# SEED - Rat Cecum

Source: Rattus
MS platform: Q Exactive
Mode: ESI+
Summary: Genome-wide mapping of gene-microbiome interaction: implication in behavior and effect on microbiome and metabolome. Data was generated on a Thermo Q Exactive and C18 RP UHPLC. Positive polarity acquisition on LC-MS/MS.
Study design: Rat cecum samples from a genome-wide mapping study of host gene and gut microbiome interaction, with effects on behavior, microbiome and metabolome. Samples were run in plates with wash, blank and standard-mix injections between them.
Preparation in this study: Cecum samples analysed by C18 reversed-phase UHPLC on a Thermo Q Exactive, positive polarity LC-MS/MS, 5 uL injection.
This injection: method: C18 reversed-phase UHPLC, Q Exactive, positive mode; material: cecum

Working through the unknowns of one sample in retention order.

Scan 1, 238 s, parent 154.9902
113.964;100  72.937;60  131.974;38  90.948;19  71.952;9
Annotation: Likely inorganic or metal-containing ion. Confidence 0.80.

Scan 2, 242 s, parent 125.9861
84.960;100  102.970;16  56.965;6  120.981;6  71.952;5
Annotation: Probably not a sample metabolite as such: calcium adduct ion, CaC3H4NO2+. Confidence 0.65.

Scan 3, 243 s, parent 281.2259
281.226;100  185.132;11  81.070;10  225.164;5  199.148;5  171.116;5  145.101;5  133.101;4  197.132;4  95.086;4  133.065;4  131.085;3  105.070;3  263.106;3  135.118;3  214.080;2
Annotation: Ion formula probably C21H29+. A better scan would help confirm this. Confidence 0.74.

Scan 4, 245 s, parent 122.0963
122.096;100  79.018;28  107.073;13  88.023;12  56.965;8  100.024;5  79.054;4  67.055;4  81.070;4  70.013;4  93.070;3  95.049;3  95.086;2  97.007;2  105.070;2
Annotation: Ion C8H12N+, likely [M+H]+ of C8H11N; structure open.

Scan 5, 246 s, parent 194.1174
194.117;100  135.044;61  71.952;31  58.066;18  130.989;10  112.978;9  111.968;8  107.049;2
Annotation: Peaks explained: 135.044 C8H7O2+, 107.049 C7H7O+, 58.066 C3H8N+. Ion C11H16NO2+, likely [M]+ of C11H16NO2; structure open. Confidence 0.81.
Chance of each structure for C11H16NO2 [M]+: (4-carboxyphenyl)methyl-trimethylazanium, C[N+](C)(C)Cc1ccc(C(=O)O)cc1: 0.48; (3-carboxyphenyl)methyl-trimethylazanium, C[N+](C)(C)Cc1cccc(C(=O)O)c1: 0.03; something else: 0.49

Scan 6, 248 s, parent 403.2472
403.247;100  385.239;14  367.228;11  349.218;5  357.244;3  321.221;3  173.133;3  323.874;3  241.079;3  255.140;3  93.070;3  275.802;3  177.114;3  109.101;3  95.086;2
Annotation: Fragments: 367.228 C24H31O3+, 357.244 C23H33O3+, 321.221 C23H29O+, 173.133 C13H17+, 109.101 C8H13+, 93.070 C7H9+. Ion C24H35O5+, likely [M+H]+ of C24H34O5; structure open.

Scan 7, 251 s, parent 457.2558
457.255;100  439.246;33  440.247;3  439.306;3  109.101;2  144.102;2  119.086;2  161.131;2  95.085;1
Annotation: Fragment formulas: 439.246 C25H36NaO5+, 119.086 C9H11+, 109.101 C8H13+, 95.085 C7H11+. Ion C25H38NaO6+, likely [M+Na]+ of C25H38O6; structure open. Likely class: Prenol lipids. Confidence 0.89.

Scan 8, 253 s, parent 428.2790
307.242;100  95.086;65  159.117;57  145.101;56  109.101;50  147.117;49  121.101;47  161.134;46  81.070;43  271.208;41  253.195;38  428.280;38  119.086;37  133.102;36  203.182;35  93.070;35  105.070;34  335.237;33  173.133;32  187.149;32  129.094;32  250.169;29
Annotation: Main product ions: 307.242 C23H31+, 159.117 C12H15+, 145.101 C11H13+, 95.086 C7H11+. Tentatively Glyco-delta22-omega-muricholic acid, CC(C=CC(=O)NCC(=O)O)C1CCC2C3C(O)C(O)C4CC(O)CCC4(C)C3CCC12C or a related isomer (C26H41NO6, [M+H-2H2O]+). Likely class: Steroids and steroid derivatives. Confidence 0.55.

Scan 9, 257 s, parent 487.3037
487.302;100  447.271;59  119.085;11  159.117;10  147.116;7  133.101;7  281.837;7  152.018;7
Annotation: Ion formula probably C27H44NaO6+. A better scan would help confirm this. Confidence 0.85.
Chance of each structure for C27H44O6 [M+Na]+: Ecdysone, CC(C(O)CCC(C)(C)O)C1CCC2(O)C3=CC(=O)C4CC(O)C(O)CC4(C)C3CCC12C: 0.26; Ponasterone A, CC(C)CCC(O)C(C)(O)C1CCC2(O)C3=CC(=O)C4CC(O)C(O)CC4(C)C3CCC12C: 0.10; 2-Deoxy-20-hydroxyecdysone, CC(C)(O)CCC(O)C(C)(O)C1CCC2(O)C3=CC(=O)C4CC(O)CCC4(C)C3CCC12C: 0.03; something else: 0.61

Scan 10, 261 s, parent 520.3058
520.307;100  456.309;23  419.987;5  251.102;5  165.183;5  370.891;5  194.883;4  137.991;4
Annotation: Ion formula probably C27H47NNaO5S+. A better scan would help confirm this.

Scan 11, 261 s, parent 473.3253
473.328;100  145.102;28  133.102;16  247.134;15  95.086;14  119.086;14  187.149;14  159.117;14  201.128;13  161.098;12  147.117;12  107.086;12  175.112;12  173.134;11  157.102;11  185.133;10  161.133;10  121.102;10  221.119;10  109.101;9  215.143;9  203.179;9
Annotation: Ion C29H45O5+, likely [M+H]+ of C29H44O5; structure open. Confidence 0.82.

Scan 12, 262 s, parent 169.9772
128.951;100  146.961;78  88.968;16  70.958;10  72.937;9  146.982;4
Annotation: Likely inorganic or metal-containing ion. Confidence 0.80.

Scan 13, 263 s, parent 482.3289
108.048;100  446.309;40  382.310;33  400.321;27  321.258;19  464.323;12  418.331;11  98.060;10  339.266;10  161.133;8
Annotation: Fragment formulas: 446.309 C27H44NO2S+, 108.048 C3H10NOS+. Tentatively CC(CCC(=O)NCCS(C)=O)C1CCC2C3C(O)CC4CC(O)CCC4(C)C3CCC12C or a related isomer (C27H47NO4S, [M+H]+). Likely class: Steroids and steroid derivatives. Confidence 0.50.
Chance of each structure for C27H47NO4S [M+H]+: CC(CCC(=O)NCCS(C)=O)C1CCC2C3C(O)CC4CC(O)CCC4(C)C3CCC12C: 0.20; CC(CCC(=O)NCCS(C)=O)C1CCC2C3CCC4CC(O)CCC4(C)C3CC(O)C12C: 0.15; CC(CCC(=O)NCCS(C)=O)C1CCC2C3CC(O)C4CC(O)CCC4(C)C3CCC12C (in silico): 0.04; something else: 0.61

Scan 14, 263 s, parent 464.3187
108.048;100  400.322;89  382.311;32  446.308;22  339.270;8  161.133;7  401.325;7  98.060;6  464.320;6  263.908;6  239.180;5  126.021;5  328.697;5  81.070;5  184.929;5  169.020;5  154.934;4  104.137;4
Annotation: Fragment formulas: 400.322 C26H42NO2+, 108.048 C3H10NOS+. Ion formula probably C27H46NO3S+. Confidence 0.75.
Chance of each structure for C27H47NO4S [M+H-H2O]+: CC(CCC(=O)NCCS(C)=O)C1CCC2C3C(O)CC4CC(O)CCC4(C)C3CCC12C: 0.17; CC(CCC(=O)NCCS(C)=O)C1CCC2C3CC(O)C4CC(O)CCC4(C)C3CCC12C (in silico): 0.12; something else: 0.71

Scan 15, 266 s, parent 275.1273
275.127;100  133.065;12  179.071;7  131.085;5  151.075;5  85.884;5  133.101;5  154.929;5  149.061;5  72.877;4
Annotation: Fragment formulas: 179.071 C10H11O3+, 151.075 C9H11O2+, 133.101 C10H13+, 133.065 C9H9O+, 131.085 C10H11+. Ion formula probably C16H19O4+. Confidence 0.79.
Chance of each structure: Cc1cc(C)c(O)c(-c2c(O)c(C)cc(C)c2O)c1O as [M+H]+: 0.09; COc1ccc(C(C)=O)c(O)c1CC=C(C)CCC(=O)O as [M+H-H2O]+: 0.03; something else: 0.88

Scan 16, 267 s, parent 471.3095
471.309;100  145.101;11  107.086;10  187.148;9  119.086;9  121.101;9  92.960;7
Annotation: Fragments: 145.101 C11H13+, 107.086 C8H11+. Ion formula probably C29H43O5+. Confidence 0.72.

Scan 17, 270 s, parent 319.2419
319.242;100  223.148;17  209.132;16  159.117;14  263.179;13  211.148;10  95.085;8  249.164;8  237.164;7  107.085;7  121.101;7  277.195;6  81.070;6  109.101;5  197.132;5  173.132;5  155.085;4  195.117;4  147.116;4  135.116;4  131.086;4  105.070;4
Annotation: Ion formula probably C24H31+. A better scan would help confirm this. Confidence 0.69.

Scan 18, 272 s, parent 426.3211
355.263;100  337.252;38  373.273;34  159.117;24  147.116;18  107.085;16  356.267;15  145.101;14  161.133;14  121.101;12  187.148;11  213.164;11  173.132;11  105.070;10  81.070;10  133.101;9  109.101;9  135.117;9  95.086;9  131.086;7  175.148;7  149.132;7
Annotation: Assigned ions: 373.273 C24H37O3+, 355.263 C24H35O2+, 337.252 C24H33O+. [M+NH4]+ of C24H40O5, probably Muricholic acid, CC(CCC(=O)O)C1CCC2C3C(O)C(O)C4CC(O)CCC4(C)C3CCC12C. Likely class: Steroids and steroid derivatives. Confidence 0.73.
Chance of each structure for C24H40O5 [M+NH4]+: Muricholic acid, CC(CCC(=O)O)C1CCC2C3C(O)C(O)C4CC(O)CCC4(C)C3CCC12C: 0.73; CC(CCC(=O)O)C1CCC2C3C(O)CC4CC(O)CCC4(C)C3C(O)CC12C: 0.05; something else: 0.22

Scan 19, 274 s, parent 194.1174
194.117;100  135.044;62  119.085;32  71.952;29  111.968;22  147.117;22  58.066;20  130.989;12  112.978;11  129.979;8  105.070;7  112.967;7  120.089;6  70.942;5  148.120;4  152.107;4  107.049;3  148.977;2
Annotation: Fragment formulas: 135.044 C8H7O2+, 119.085 C9H11+. Ion C11H16NO2+, likely [M]+ of C11H16NO2; structure open. Confidence 0.78.
Chance of each structure for C11H16NO2 [M]+: (4-carboxyphenyl)methyl-trimethylazanium, C[N+](C)(C)Cc1ccc(C(=O)O)cc1: 0.48; (3-carboxyphenyl)methyl-trimethylazanium, C[N+](C)(C)Cc1cccc(C(=O)O)c1: 0.03; something else: 0.49

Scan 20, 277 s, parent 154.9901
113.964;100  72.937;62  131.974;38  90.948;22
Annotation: Likely inorganic or metal-containing ion. Confidence 0.80.

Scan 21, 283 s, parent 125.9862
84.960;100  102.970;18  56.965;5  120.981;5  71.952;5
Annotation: Probably not a sample metabolite as such: calcium adduct ion, CaC3H4NO2+. Confidence 0.65.

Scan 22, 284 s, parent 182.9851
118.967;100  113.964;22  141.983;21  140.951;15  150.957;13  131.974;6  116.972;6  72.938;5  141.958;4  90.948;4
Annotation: Likely inorganic or metal-containing ion. Confidence 0.80.
